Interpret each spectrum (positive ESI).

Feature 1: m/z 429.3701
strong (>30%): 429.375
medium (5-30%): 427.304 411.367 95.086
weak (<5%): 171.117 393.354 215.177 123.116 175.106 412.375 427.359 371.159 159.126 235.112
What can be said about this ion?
Small ions: 171.117 C13H15+, 95.086 C7H11+. tR 11.5 min.

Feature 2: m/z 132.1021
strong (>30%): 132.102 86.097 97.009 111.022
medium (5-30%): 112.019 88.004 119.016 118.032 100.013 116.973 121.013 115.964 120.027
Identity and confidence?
Tentatively Leucine, CC(C)CC(N)C(=O)O or a related isomer (C6H13NO2, [M+H]+). Some main peaks are unassigned, so the spectrum may be mixed. tR 11.7 min.

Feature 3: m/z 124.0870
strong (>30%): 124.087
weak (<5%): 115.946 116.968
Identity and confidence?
Best ion formula, uncertain: C6H10N3+. This scan alone may not settle the call. tR 11.8 min.

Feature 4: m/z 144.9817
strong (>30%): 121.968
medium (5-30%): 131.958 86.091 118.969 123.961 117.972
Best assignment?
Likely inorganic or metal-containing ion. (p = 0.80). tR 12.0 min.

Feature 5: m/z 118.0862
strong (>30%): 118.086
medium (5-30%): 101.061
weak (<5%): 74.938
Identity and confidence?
Ion formula C5H12NO2+; adduct and structure open. This scan alone may not settle the call. tR 12.0 min.

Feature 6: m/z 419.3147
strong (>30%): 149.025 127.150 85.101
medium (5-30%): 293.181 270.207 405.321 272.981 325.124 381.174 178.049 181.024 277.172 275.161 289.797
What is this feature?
Ion formula C26H43O4+; adduct and structure open. This scan alone may not settle the call. Some main peaks are unassigned, so the spectrum may be mixed. tR 12.0 min.

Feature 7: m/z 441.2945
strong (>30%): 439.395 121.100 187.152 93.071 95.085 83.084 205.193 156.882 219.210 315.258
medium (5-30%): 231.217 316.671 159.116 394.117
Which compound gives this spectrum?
Small ions: 95.085 C7H11+. tR 12.0 min.

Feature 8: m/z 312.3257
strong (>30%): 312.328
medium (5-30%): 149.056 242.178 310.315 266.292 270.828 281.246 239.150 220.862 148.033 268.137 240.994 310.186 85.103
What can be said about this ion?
Best ion formula, uncertain: C20H42NO+. This scan alone may not settle the call. tR 12.1 min.

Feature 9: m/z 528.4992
strong (>30%): 528.501 [C32H66NO4+ (precursor)] 510.488 [C32H64NO3+ loss of H2O]
medium (5-30%): 511.490 256.262 270.280 [C17H36NO+] 492.473
weak (<5%): 493.477 252.267 238.253 [C16H32N+] 269.249 254.251 257.265 284.297 510.429
Which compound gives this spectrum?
Ion C32H66NO4+, likely [M+H]+ of C32H65NO4; structure open. This scan alone may not settle the call. (p = 0.75). tR 12.2 min.

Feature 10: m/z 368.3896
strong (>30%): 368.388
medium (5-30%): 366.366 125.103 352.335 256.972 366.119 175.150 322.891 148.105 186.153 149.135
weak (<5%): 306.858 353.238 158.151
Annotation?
Best ion formula, uncertain: C24H50NO+. This scan alone may not settle the call. tR 12.2 min.

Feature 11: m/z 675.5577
strong (>30%): 357.278 [C24H37O2+]
medium (5-30%): 358.282 339.270 283.263 [C18H35O2+] 672.459 375.290 [C24H39O3+] 673.466 247.167 265.252 [C18H33O+]
weak (<5%): 359.282 340.269 284.270 376.292 276.209
Which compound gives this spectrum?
Ion C42H75O6+, likely [M+H]+ of C42H74O6; structure open. (p = 0.86). tR 12.2 min.
Candidates for C42H74O6 [M+H]+, with the chance of each: CCCCCCC(O)CCCCCCCCCCC(=O)OC1CCC2(C)C(CCC3C2CC(O)C2(C)C(C(C)CCC(=O)O)CCC32)C1 (in silico) 0.08; CCCCCCC(O)CCCCCCCCCCC(=O)OC1CCC2(C)C(C1)CC(O)C1C2CCC2(C)C(C(C)CCC(=O)O)CCC12 (in silico) 0.06; none of these 0.86

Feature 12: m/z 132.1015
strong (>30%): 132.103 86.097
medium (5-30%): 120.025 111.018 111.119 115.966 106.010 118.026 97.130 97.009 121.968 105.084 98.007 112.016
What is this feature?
Tentatively Leucine, CC(C)CC(N)C(=O)O or a related isomer (C6H13NO2, [M+H]+). tR 12.3 min.

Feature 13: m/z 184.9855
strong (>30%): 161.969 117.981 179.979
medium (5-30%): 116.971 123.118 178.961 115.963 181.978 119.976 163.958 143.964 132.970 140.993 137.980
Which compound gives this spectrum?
Likely inorganic or metal-containing ion. (p = 0.80). tR 12.4 min.

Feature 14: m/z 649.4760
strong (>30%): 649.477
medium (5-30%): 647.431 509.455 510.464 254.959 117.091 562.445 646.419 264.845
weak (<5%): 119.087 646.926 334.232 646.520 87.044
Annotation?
Ion formula C35H66N2NaO7+; adduct and structure open. Another ion of the same compound would help confirm this. tR 12.4 min.

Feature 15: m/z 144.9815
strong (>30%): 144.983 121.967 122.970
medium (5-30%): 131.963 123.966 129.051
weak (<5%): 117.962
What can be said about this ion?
Likely inorganic or metal-containing ion. (p = 0.80). tR 12.5 min.

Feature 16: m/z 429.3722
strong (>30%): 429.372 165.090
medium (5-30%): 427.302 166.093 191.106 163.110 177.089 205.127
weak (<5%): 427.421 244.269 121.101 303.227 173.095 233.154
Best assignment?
Ion formula C29H49O2+; adduct and structure open. tR 12.6 min.

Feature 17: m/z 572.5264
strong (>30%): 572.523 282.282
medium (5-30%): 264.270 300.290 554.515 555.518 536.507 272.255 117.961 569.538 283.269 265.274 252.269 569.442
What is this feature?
Ion formula C34H70NO5+; adduct and structure open. This scan alone may not settle the call. tR 12.6 min.

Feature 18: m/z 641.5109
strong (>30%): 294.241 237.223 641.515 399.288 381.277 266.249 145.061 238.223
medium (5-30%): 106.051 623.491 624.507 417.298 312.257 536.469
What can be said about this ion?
Small ions: 145.061 C5H9N2O3+. tR 12.7 min.

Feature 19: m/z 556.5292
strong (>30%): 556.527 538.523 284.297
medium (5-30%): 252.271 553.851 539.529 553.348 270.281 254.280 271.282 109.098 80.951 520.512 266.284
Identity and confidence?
Ion formula C34H70NO4+; adduct and structure open. tR 12.8 min.

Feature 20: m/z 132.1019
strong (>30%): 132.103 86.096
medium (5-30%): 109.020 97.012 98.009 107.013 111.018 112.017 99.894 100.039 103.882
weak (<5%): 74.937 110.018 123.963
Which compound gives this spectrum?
Ion C6H14NO2+, likely [M+H]+ of C6H13NO2; structure open. tR 12.8 min.

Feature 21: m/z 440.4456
strong (>30%): 440.447 [C28H58NO2+ (precursor)] 244.264 [C15H34NO+]
medium (5-30%): 226.251 241.216 [C15H29O2+]
weak (<5%): 245.268 272.298 85.103 422.440 240.230 244.224 242.245 227.258 219.015 213.185
Identity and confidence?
Best ion formula, uncertain: C28H58NO2+. This scan alone may not settle the call. (p = 0.79). tR 12.9 min.

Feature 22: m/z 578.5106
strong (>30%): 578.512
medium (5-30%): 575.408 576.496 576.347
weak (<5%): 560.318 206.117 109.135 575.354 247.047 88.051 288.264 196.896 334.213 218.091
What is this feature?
Best ion formula, uncertain: C34H69NNaO4+. Another ion of the same compound would help confirm this. tR 12.9 min.

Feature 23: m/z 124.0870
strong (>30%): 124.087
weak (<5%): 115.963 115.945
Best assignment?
Best ion formula, uncertain: C6H10N3+. tR 12.9 min.

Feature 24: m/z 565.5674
strong (>30%): 565.568 [C36H73N2O2+ (precursor)] 310.311 [C20H40NO+] 282.279 [C18H36NO+]
medium (5-30%): 327.337 [C20H43N2O+] 311.314 299.304 283.282 309.329 281.295 [C18H37N2+] 562.442 300.306
weak (<5%): 328.345 563.487 312.316
Annotation?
[M+H]+ of C36H72N2O2; probably N-[2-(hexadecanoylamino)ethyl]octadecanamide, CCCCCCCCCCCCCCCCCC(=O)NCCNC(=O)CCCCCCCCCCCCCCC or a near isomer. This scan alone may not settle the call. (p = 0.74). tR 13.0 min.
Candidates for C36H72N2O2 [M+H]+, with the chance of each: N-[2-(hexadecanoylamino)ethyl]octadecanamide, CCCCCCCCCCCCCCCCCC(=O)NCCNC(=O)CCCCCCCCCCCCCCC 0.74; none of these 0.26

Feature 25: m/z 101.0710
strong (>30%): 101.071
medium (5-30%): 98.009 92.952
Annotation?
Best ion formula, uncertain: C4H9N2O+. tR 13.1 min.

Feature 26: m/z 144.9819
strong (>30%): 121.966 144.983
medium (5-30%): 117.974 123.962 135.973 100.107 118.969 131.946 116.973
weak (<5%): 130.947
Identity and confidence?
Likely inorganic or metal-containing ion. (p = 0.80). tR 13.1 min.

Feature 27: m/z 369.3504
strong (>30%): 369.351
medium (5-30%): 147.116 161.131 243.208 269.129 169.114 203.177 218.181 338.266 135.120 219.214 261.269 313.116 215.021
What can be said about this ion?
Ion formula C27H45+; adduct and structure open. This scan alone may not settle the call. tR 13.1 min.

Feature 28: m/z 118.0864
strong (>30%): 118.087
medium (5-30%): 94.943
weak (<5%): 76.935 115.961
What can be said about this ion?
Best ion formula, uncertain: C5H12NO2+. tR 13.1 min.

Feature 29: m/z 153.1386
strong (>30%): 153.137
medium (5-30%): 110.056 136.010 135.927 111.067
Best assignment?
Best ion formula, uncertain: C9H17N2+. tR 13.2 min.

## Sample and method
Sample origin: Mus musculus
Instrument: maXis
Study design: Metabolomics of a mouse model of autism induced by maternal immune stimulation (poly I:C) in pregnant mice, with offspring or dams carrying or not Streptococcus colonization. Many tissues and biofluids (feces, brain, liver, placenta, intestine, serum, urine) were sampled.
Preparation in this study: Tissue and biofluid extracts analysed by LC-MS/MS on a Bruker maXis qTOF; dilution series and pooled mixes included as quality controls.
Sample: material: cecum; treatment: poly I:C, no Streptococcus
Dataset: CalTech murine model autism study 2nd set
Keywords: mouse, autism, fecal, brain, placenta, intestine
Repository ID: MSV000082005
